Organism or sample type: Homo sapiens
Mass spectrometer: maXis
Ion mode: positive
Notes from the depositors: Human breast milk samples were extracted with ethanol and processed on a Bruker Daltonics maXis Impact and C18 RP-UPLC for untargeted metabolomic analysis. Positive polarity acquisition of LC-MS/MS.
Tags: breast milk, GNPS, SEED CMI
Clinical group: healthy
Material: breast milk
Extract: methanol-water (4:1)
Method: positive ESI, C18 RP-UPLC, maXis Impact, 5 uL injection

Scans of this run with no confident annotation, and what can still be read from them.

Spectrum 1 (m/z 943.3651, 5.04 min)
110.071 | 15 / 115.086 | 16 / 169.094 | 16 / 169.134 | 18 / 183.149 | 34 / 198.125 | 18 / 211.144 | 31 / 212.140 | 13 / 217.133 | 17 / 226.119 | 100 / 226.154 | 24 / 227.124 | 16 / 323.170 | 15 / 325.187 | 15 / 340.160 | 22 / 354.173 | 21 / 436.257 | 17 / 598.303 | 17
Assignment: Small ions: 169.134 C9H17N2O+, 115.086 C5H11N2O+, 110.071 C5H8N3+. Often a marker: 110.071 (histidine immonium); isomers are possible. No formula scored well. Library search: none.

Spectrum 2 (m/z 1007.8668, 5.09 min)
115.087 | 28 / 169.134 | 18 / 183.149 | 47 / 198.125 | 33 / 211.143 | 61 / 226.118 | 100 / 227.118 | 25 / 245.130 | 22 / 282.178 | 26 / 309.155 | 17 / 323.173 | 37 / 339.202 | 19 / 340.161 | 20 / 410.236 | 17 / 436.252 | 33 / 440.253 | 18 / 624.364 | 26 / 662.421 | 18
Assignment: Small ions: 169.134 C9H17N2O+, 115.087 C5H11N2O+. No formula scored well. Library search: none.

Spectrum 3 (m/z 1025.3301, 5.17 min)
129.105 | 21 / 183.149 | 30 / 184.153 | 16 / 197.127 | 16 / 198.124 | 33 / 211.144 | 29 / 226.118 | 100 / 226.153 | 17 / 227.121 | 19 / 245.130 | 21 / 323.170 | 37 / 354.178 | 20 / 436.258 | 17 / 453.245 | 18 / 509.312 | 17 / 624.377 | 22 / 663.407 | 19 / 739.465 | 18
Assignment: No formula scored well. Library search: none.

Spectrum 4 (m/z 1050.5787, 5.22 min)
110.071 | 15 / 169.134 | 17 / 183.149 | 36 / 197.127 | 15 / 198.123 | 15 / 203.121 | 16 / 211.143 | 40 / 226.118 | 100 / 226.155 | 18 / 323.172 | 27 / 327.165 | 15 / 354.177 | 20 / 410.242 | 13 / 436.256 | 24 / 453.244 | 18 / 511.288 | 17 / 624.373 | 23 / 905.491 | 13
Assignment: Small ions: 169.134 C9H17N2O+, 110.071 C5H8N3+. No formula scored well. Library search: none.

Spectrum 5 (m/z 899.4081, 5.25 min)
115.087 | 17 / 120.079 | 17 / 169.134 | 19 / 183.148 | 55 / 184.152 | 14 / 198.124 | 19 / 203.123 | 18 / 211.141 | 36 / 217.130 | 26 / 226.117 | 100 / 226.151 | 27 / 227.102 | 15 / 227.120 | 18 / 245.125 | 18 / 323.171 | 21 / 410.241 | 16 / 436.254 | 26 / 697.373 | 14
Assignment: Small ions: 169.134 C9H17N2O+, 115.087 C5H11N2O+. No formula scored well. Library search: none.
